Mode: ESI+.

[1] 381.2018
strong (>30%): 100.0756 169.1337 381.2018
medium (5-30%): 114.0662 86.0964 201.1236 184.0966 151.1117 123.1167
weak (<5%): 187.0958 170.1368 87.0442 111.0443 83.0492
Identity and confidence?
Ranked ion formulas (unconfirmed): C19H29N2O6+, score 0.56. If right, neutral C19H28N2O6, [M+H]+. Assuming C19H29N2O6+: fragments: 201.1236 C9H17N2O3+, 187.0958 C9H15O4+, 184.0966 C9H14NO3+, 169.1337 C9H17N2O+, 151.1117 C10H15O+, 123.1167 C9H15+, 100.0756 C5H10NO+, 86.0964 C5H12N+. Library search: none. RT 2.3 min.

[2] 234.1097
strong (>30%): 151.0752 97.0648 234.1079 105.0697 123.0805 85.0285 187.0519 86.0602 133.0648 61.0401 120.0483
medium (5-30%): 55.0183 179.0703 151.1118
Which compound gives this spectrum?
Fragments with one fitting formula: 151.1118 C10H15O+, 123.0805 C8H11O+, 105.0697 C8H9+, 97.0648 C6H9O+, 86.0602 C4H8NO+, 85.0285 C4H5O2+, 55.0183 C3H3O+. Formula: undetermined. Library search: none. RT 2.8 min.

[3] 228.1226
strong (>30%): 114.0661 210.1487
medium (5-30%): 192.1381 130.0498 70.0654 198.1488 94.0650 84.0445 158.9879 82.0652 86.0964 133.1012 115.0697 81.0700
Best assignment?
The ion is C11H18NO4+. A better scan would help confirm this. RT 2.3 min.

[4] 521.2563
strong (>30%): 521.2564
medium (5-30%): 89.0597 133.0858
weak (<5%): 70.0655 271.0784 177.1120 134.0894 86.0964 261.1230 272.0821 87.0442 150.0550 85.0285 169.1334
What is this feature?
Fragments with one fitting formula: 133.0858 C6H13O3+, 89.0597 C4H9O2+, 87.0442 C4H7O2+, 86.0964 C5H12N+, 85.0285 C4H5O2+, 70.0655 C4H8N+. Formula: undetermined. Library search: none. RT 2.7 min.

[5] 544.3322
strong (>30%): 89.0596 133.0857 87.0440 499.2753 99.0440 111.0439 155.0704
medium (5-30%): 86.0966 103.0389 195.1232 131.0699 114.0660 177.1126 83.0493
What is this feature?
Ion formula probably C24H50NO12+. Estimated probability 0.75. RT 2.7 min.
Fragment ions: 83.0493 = C5H7O+; 87.0440 = C4H7O2+; 89.0596 = C4H9O2+; 99.0440 = C5H7O2+; 103.0389 = C4H7O3+; 111.0439 = C6H7O2+; 131.0699 = C6H11O3+; 133.0857 = C6H13O3+; 155.0704 = C8H11O3+; 177.1126 = C8H17O4+; 195.1232 = C8H19O5+; 499.2753 = C22H43O12+ (C2H7N lost)

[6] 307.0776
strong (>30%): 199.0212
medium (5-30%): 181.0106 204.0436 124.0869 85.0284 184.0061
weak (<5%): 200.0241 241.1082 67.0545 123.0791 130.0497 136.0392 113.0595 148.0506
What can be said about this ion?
Tentatively P-cresol glucuronide, Cc1ccc(OC2OC(C(=O)O)C(O)C(O)C2O)cc1 or a related isomer (C13H16O7, [M+Na]+). Estimated probability 0.54. RT 2.4 min.
Possible structures for C13H16O7 [M+Na]+ (probability): P-cresol glucuronide, Cc1ccc(OC2OC(C(=O)O)C(O)C(O)C2O)cc1: 0.20; none of these: 0.80
Fragment ions: 85.0284 = C4H5O2+; 181.0106 = C6H6NaO5+ (C7H10O2 lost); 199.0212 = C6H8NaO6+ (C7H8O lost)

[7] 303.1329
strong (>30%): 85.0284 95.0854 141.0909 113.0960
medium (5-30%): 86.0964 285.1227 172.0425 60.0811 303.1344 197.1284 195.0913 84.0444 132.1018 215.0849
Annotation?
Precursor loses H2O to 285.1227. Ranked ion formulas (unconfirmed): C16H19N2O4+, score 0.80. If right, neutral C16H18N2O4, [M+H]+. Assuming C16H19N2O4+: peaks explained: 285.1227 C16H17N2O3+, 195.0913 C13H11N2+, 141.0909 C8H13O2+, 132.1018 C6H14NO2+, 113.0960 C7H13O+, 95.0854 C7H11+, 86.0964 C5H12N+, 85.0284 C4H5O2+, 84.0444 C4H6NO+, 60.0811 C3H10N+. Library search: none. RT 2.1 min.

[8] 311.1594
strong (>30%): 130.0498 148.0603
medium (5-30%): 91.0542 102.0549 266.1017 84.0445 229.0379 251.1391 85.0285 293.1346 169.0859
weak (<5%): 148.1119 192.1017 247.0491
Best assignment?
Ion formula probably C15H23N2O5+. The call may need more than this one scan. Estimated probability 0.70. RT 2.3 min.
Fragment ions: 84.0445 = C4H6NO+; 85.0285 = C4H5O2+; 91.0542 = C7H7+; 102.0549 = C4H8NO2+; 130.0498 = C5H8NO3+ (C10H15NO2 lost); 148.0603 = C5H10NO4+ (C10H13NO lost); 148.1119 = C10H14N+ (C5H9NO5 lost); 169.0859 = C9H13O3+ (C6H10N2O2 lost); 192.1017 = C11H14NO2+ (C4H9NO3 lost); 251.1391 = C13H19N2O3+ (C2H4O2 lost); 266.1017 = C13H16NO5+ (C2H7N lost)

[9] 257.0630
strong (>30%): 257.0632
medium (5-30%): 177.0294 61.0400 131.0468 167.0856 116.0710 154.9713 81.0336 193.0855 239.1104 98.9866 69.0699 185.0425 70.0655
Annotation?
Fragments with one fitting formula: 81.0336 C5H5O+, 70.0655 C4H8N+, 69.0699 C5H9+. Formula: undetermined. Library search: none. RT 2.0 min.

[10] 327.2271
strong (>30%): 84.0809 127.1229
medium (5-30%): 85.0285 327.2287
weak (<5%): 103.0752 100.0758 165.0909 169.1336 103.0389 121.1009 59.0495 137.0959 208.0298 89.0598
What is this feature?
Ion formula probably C17H31N2O4+. This ion alone may not settle the call. Estimated probability 0.58. RT 2.5 min.
Fragment ions: 84.0809 = C5H10N+; 85.0285 = C4H5O2+; 100.0758 = C5H10NO+; 103.0752 = C5H11O2+; 127.1229 = C7H15N2+; 165.0909 = C10H13O2+ (C7H18N2O2 lost); 169.1336 = C9H17N2O+ (C8H14O3 lost); 327.2287 = C17H31N2O4+ precursor

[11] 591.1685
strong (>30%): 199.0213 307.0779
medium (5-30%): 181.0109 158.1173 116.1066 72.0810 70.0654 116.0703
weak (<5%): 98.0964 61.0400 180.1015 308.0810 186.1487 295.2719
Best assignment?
Tentatively P-cresol glucuronide, Cc1ccc(OC2OC(C(=O)O)C(O)C(O)C2O)cc1 or a related isomer (C13H16O7, [2M+Na]+). This ion alone may not settle the call. Estimated probability 0.51. RT 2.4 min.
Fragment ions: 181.0109 = C6H6NaO5+; 199.0213 = C6H8NaO6+; 307.0779 = C13H16NaO7+

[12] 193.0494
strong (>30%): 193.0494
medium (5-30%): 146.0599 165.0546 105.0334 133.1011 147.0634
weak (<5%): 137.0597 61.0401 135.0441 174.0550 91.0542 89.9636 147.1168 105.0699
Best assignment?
Ion formula probably C10H9O4+. RT 2.2 min.

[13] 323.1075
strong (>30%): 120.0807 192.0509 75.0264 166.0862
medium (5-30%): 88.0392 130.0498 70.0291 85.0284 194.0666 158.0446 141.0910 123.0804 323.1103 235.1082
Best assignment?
Ion formula probably C12H23N2O4S2+. A better scan would help confirm this. Estimated probability 0.50. RT 2.4 min.
Fragment ions: 70.0291 = C3H4NO+; 75.0264 = C3H7S+; 85.0284 = C4H5O2+; 88.0392 = C3H6NO2+; 120.0807 = C8H10N+; 123.0804 = C8H11O+; 130.0498 = C5H8NO3+ (C7H15NOS2 lost); 141.0910 = C8H13O2+ (C4H10N2O2S2 lost); 158.0446 = C6H8NO4+ (C6H15NS2 lost); 166.0862 = C9H12NO2+ (C3H11NO2S2 lost); 192.0509 = C7H14NOS2+ (C5H9NO3 lost); 194.0666 = C7H16NOS2+ (C5H7NO3 lost); 323.1103 = C12H23N2O4S2+ precursor

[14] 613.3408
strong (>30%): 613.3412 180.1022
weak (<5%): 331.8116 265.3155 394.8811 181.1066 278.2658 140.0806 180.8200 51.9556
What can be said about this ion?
The ion is C26H54NaO14+. This ion alone may not settle the call. RT 3.1 min.

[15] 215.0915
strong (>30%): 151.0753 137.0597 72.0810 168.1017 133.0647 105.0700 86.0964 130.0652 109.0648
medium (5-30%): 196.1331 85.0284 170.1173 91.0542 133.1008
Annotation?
Precursor loses CH2O2 + H2O to 151.0753. Fragments with one fitting formula: 130.0652 C9H8N+, 109.0648 C7H9O+, 105.0700 C8H9+, 91.0542 C7H7+, 85.0284 C4H5O2+, 72.0810 C4H10N+. Formula: undetermined. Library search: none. RT 2.5 min.

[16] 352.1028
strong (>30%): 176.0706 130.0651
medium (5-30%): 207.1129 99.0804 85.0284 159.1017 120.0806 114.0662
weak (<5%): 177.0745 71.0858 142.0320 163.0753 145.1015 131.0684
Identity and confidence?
Precursor loses C6H8O6 to 176.0706. Fragments with one fitting formula: 130.0651 C9H8N+, 120.0806 C8H10N+, 114.0662 C4H8N3O+, 99.0804 C6H11O+, 85.0284 C4H5O2+. Formula: undetermined. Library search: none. RT 3.1 min.

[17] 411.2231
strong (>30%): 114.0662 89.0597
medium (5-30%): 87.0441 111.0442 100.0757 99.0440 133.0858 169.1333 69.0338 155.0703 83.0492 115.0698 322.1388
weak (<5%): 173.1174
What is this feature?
Fragments with one fitting formula: 169.1333 C9H17N2O+, 155.0703 C8H11O3+, 133.0858 C6H13O3+, 114.0662 C4H8N3O+, 111.0442 C6H7O2+, 100.0757 C5H10NO+, 99.0440 C5H7O2+, 89.0597 C4H9O2+, 87.0441 C4H7O2+, 83.0492 C5H7O+, 69.0338 C4H5O+. Ranked ion formulas (unconfirmed): C19H31N4O6+, score 0.30. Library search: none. RT 2.4 min.

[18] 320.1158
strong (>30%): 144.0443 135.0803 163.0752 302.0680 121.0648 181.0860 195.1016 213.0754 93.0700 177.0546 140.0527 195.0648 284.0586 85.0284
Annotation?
Ion C13H22NO6S+, likely [M+H]+ of C13H21NO6S; structure open. A better scan would help confirm this. Estimated probability 0.84. RT 2.4 min.
Fragment ions: 85.0284 = C4H5O2+; 93.0700 = C7H9+; 121.0648 = C8H9O+ (C5H13NO5S lost); 135.0803 = C9H11O+ (C4H11NO5S lost); 140.0527 = C7H10NS+ (C6H12O6 lost); 144.0443 = C9H6NO+ (C4H16O5S lost); 163.0752 = C10H11O2+ (C3H11NO4S lost); 177.0546 = C10H9O3+ (C3H13NO3S lost); 181.0860 = C10H13O3+ (C3H9NO3S lost); 195.0648 = C10H11O4+ (C3H11NO2S lost); 195.1016 = C11H15O3+ (C2H7NO3S lost); 213.0754 = C10H13O5+ (C3H9NOS lost)

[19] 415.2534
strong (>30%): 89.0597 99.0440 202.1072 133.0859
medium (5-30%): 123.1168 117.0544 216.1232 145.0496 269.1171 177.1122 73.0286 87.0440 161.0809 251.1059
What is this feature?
[M+H]+ of C18H38O10, probably Nonaethylene glycol, OCCOCCOCCOCCOCCOCCOCCOCCOCCO. Estimated probability 0.76. RT 2.6 min.
Possible structures for C18H38O10 [M+H]+ (probability): Nonaethylene glycol, OCCOCCOCCOCCOCCOCCOCCOCCOCCO: 0.76; none of these: 0.24
Fragment ions: 73.0286 = C3H5O2+; 87.0440 = C4H7O2+; 89.0597 = C4H9O2+ from *CCOCCO; 99.0440 = C5H7O2+; 117.0544 = C5H9O3+; 123.1168 = C9H15+; 133.0859 = C6H13O3+ from *CCOCCOCCO; 145.0496 = C6H9O4+; 161.0809 = C7H13O4+; 177.1122 = C8H17O4+ from *CCOCCOCCOCCO

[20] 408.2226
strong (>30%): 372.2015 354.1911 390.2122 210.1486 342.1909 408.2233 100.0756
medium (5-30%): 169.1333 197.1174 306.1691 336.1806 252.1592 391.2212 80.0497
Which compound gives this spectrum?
Ion C18H34NO9+, likely [M+H]+ of C18H33NO9; structure open. Estimated probability 0.76. RT 2.4 min.
Fragment ions: 80.0497 = C5H6N+; 100.0756 = C5H10NO+; 197.1174 = C11H17O3+; 210.1486 = C12H20NO2+ (C6H14O7 lost); 306.1691 = C17H24NO4+ (CH10O5 lost); 336.1806 = C18H26NO5+ (H8O4 lost); 342.1909 = C17H28NO6+ (CH6O3 lost); 354.1911 = C18H28NO6+ (3 H2O lost); 372.2015 = C18H30NO7+ (2 H2O lost); 390.2122 = C18H32NO8+ (H2O lost); 408.2233 = C18H34NO9+ precursor

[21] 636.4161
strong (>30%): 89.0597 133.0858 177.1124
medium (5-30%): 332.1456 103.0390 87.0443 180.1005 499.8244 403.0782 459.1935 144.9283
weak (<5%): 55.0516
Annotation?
Ion C28H62NO14+, likely [M+NH4]+ of C28H58O14; structure open. Likely class: Organooxygen compounds. Estimated probability 0.90. RT 3.1 min.
Possible structures for C28H58O14 [M+NH4]+ (probability): CCOCCOCCOCCOCCOCCOCCOCCOCCOCCOCCOCCOCCOCCO: 0.19; OCCOCCOCCOCCOCCOCCOCCCCOCCOCCOCCOCCOCCOCCO (in silico): 0.13; none of these: 0.68
Fragment ions: 87.0443 = C4H7O2+; 89.0597 = C4H9O2+; 103.0390 = C4H7O3+; 133.0858 = C6H13O3+; 177.1124 = C8H17O4+; 332.1456 = C15H24O8+•

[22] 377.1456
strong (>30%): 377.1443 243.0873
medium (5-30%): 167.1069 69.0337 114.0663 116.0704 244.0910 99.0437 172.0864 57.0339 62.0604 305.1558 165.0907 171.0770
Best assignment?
[M+H]+ of C17H20N4O6, probably Riboflavin, Cc1cc2nc3c(=O)[nH]c(=O)nc-3n(CC(O)C(O)C(O)CO)c2cc1C. Likely class: Pteridines and derivatives. Estimated probability 0.76. RT 2.5 min.
Possible structures for C17H20N4O6 [M+H]+ (probability): Riboflavin, Cc1cc2nc3c(=O)[nH]c(=O)nc-3n(CC(O)C(O)C(O)CO)c2cc1C: 0.76; Cc1cc2nc3[nH]c(=O)n(CC(O)C(O)C(O)CO)c(=O)c3nc2cc1C: 0.06; Cc1cccc2c1nc1c(=O)n(C)c(=O)nc-1n2CC(O)C(O)C(O)CO: 0.06; Cc1cc2nc(-c3nnco3)c(=O)n(CC(O)C(O)C(O)CO)c2cc1C: 0.05; none of these: 0.07
Fragment ions: 57.0339 = C3H5O+; 62.0604 = C2H8NO+; 69.0337 = C4H5O+; 99.0437 = C5H7O2+; 114.0663 = C4H8N3O+; 116.0704 = C5H10NO2+; 165.0907 = C10H13O2+; 167.1069 = C10H15O2+; 171.0770 = C7H11N2O3+; 172.0864 = C10H10N3+; 243.0873 = C12H11N4O2+ from *n1c2nc(=O)[nH]c(=O)c-2nc2cc(C)c(C)cc21; 377.1443 = C17H21N4O6+ precursor

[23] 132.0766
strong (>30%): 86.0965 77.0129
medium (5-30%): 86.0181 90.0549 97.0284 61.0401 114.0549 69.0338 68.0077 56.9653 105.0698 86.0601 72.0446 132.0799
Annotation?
Ion C4H10N3O2+, likely [M+H]+ of C4H9N3O2; structure open. Some main peaks are unassigned, so the spectrum may be mixed. RT 2.4 min.

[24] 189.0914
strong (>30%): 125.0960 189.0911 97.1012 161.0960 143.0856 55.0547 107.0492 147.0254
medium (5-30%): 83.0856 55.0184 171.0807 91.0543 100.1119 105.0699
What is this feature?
The ion is C12H13O2+. Estimated probability 0.99. RT 3.2 min.
Fragment ions: 55.0184 = C3H3O+ (C9H10O lost); 55.0547 = C4H7+ (C8H6O2 lost); 91.0543 = C7H7+ (C5H6O2 lost); 105.0699 = C8H9+ (C4H4O2 lost); 107.0492 = C7H7O+ (C5H6O lost); 143.0856 = C11H11+ (CH2O2 lost); 161.0960 = C11H13O+ (CO lost); 171.0807 = C12H11O+ (H2O lost); 189.0911 = C12H13O2+ precursor

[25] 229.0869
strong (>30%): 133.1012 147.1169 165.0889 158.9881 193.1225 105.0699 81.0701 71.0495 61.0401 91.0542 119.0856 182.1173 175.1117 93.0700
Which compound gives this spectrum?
Fragments with one fitting formula: 119.0856 C9H11+, 105.0699 C8H9+, 93.0700 C7H9+, 91.0542 C7H7+, 81.0701 C6H9+, 71.0495 C4H7O+. Formula: undetermined. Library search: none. RT 3.2 min.

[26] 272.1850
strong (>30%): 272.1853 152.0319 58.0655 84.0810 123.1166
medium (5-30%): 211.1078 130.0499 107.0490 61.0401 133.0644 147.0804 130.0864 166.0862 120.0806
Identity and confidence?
Ion C14H26NO4+, likely [M+H]+ of C14H25NO4; structure open. A better scan would help confirm this. Estimated probability 0.85. RT 2.2 min.
Possible structures for C14H25NO4 [M+H]+ (probability): CC1(C)CC(OC(=O)CCCC(=O)O)CC(C)(C)N1: 0.19; COC(=O)CCC(=O)OC1CC(C)(C)NC(C)(C)C1: 0.11; CC(CC(=O)OC1CC(C)(C)NC(C)(C)C1)C(=O)O: 0.04; none of these: 0.66
Fragment ions: 58.0655 = C3H8N+; 84.0810 = C5H10N+ (C9H16O4 lost); 107.0490 = C7H7O+ (C7H19NO3 lost); 120.0806 = C8H10N+ (C6H16O4 lost); 123.1166 = C9H15+ (C5H11NO4 lost); 130.0499 = C5H8NO3+ (C9H18O lost); 130.0864 = C6H12NO2+ (C8H14O2 lost); 133.0644 = C9H9O+ (C5H17NO3 lost); 147.0804 = C10H11O+ (C4H15NO3 lost); 272.1853 = C14H26NO4+ precursor

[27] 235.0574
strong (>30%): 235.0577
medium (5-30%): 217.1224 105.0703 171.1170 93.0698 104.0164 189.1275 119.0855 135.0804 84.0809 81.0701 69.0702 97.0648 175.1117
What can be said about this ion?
Fragments with one fitting formula: 135.0804 C9H11O+, 105.0703 C8H9+, 97.0648 C6H9O+, 93.0698 C7H9+, 84.0809 C5H10N+, 81.0701 C6H9+, 69.0702 C5H9+. Formula: undetermined. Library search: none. RT 2.9 min.

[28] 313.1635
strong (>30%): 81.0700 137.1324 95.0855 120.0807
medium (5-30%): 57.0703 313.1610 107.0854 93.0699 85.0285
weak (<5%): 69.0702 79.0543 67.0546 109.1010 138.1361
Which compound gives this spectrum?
Precursor loses C6H8O6 to 137.1324. Ranked ion formulas (unconfirmed): C16H25O6+, score 0.62. If right, neutral C16H24O6, [M+H]+. Assuming C16H25O6+: fragment formulas: 137.1324 C10H17+, 107.0854 C8H11+, 95.0855 C7H11+, 93.0699 C7H9+, 85.0285 C4H5O2+, 81.0700 C6H9+, 79.0543 C6H7+, 69.0702 C5H9+, 67.0546 C5H7+, 57.0703 C4H9+. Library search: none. RT 2.9 min.

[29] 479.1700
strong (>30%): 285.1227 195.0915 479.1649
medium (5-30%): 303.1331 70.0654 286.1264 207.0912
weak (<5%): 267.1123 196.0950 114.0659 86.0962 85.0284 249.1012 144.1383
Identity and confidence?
Fragments with one fitting formula: 70.0654 C4H8N+. Formula: undetermined. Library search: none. RT 2.1 min.

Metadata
Source: Homo sapiens
Instrument: Q Exactive
Preparation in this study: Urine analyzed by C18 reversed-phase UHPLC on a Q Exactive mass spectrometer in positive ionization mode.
Sample metadata: method: C18 RP-UHPLC positive mode, Q Exactive; clinical group: type 1 diabetes; material: urine
Title: SEED Grants - - Urine
Repository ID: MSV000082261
